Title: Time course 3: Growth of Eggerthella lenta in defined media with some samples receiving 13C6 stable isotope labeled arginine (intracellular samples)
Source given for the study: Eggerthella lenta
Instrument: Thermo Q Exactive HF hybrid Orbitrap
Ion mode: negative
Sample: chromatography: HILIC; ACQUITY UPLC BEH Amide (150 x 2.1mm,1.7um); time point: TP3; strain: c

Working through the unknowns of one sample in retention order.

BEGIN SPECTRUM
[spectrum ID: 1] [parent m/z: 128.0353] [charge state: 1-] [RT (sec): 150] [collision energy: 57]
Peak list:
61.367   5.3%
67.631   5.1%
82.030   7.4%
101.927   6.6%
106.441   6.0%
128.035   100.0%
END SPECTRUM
Composition C5H6NO3-; not identified further. A better scan would help confirm this.

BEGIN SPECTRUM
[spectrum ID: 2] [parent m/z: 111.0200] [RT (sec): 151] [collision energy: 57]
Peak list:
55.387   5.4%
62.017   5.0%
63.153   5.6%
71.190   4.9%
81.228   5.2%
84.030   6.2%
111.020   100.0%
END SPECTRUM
Best ion formula, uncertain: C4H3N2O2-. A better scan would help confirm this.

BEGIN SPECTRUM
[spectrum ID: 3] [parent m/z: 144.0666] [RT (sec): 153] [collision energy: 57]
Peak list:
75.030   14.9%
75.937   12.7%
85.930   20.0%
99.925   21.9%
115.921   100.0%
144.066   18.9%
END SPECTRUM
Best ion formula, uncertain: C6H10NO3-. A better scan would help confirm this. Much of the strong signal is not assigned to this ion.
